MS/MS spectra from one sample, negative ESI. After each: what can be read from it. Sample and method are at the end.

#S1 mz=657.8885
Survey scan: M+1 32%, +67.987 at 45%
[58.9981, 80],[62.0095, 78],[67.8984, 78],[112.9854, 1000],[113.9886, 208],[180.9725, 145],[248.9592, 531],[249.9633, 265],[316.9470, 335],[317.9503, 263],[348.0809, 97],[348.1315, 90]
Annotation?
Likely inorganic or metal-containing ion. Eluted at 458 s. CE 57.

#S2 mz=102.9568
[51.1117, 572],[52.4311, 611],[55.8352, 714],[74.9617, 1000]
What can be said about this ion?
Likely inorganic or metal-containing ion. A better scan would help confirm this. Eluted at 452 s. CE 57.

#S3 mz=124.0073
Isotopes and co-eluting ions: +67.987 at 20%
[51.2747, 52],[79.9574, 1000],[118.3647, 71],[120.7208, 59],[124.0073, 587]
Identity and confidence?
C2H6NO3S-; most likely C2H7NO3S as [M-H]-. No structure assigned. A better scan would help confirm this. Eluted at 466 s. CE 57.
Ranked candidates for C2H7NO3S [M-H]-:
Taurine, NCCS(=O)(=O)O 0.40
dimethylsulfamic acid, CN(C)S(=O)(=O)O 0.03
other 0.57

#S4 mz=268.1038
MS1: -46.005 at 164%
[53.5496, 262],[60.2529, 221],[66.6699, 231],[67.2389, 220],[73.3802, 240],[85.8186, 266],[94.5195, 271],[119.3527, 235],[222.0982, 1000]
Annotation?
Ion formula C9H18NO8-; adduct and structure open. This ion alone may not settle the call. Much of the strong signal is not assigned to this ion. Eluted at 459 s. CE 57.

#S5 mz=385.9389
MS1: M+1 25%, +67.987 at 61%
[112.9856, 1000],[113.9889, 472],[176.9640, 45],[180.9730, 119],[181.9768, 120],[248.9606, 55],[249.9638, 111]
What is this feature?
Likely inorganic or metal-containing ion. Eluted at 466 s. CE 57.

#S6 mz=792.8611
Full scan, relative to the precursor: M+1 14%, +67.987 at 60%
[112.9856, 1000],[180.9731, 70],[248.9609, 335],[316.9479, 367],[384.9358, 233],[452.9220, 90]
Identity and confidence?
Probably not a sample metabolite as such: salt cluster ion, C12H8O20F6Na9-. Eluted at 467 s. CE 57.

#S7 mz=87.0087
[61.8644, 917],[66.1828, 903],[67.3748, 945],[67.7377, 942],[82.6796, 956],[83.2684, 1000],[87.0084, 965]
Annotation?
Best ion formula, uncertain: C3H3O3-. A better scan would help confirm this. Much of the strong signal is not assigned to this ion. Eluted at 456 s. CE 57.

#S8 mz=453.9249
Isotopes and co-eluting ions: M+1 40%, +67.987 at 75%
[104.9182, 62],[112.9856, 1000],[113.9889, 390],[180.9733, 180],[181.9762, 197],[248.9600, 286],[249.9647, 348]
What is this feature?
Likely inorganic or metal-containing ion. Eluted at 452 s. CE 57.

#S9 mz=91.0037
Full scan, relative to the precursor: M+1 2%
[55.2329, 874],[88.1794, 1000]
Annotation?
Best ion formula, uncertain: C2H3O4-. A better scan would help confirm this. Much of the strong signal is not assigned to this ion. Eluted at 465 s. CE 57.

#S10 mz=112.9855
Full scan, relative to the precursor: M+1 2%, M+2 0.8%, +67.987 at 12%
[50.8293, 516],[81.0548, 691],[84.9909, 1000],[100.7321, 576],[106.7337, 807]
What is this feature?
Ion formula C2F3O2-; adduct and structure open. A better scan would help confirm this. Much of the strong signal is not assigned to this ion. Eluted at 457 s. CE 57.

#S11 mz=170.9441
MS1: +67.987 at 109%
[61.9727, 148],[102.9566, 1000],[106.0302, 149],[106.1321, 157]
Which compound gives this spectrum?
Likely inorganic or metal-containing ion. Eluted at 451 s. CE 57.

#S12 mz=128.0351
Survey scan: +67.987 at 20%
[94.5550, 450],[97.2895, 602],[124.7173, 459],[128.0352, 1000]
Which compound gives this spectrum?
Best ion formula, uncertain: C5H6NO3-. A better scan would help confirm this. Eluted at 465 s. CE 57.

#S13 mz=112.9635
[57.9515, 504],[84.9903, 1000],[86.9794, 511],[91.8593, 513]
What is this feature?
Likely inorganic or metal-containing ion. The spectrum may be mixed. Eluted at 464 s. CE 57.

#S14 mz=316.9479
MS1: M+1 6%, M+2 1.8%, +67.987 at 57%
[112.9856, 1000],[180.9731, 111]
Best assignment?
Probably not a sample metabolite as such: salt cluster ion, C5HO6F6Na2-. Eluted at 455 s. CE 57.

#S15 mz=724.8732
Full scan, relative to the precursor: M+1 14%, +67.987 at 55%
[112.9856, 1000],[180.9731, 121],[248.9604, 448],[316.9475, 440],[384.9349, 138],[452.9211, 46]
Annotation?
Probably not a sample metabolite as such: salt cluster ion, C11H7O18F6Na8-. Eluted at 454 s. CE 57.

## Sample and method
Source: Homo sapiens
Instrument: Thermo Q Exactive HF hybrid Orbitrap
Study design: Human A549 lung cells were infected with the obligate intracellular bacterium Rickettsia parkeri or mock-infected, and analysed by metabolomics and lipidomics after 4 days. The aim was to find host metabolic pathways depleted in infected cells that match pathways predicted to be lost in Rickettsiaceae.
This injection: treatment: mock infection (DMEM only); time: 4 days; strain: A549; material: A549 cells; genotype: Human
Study: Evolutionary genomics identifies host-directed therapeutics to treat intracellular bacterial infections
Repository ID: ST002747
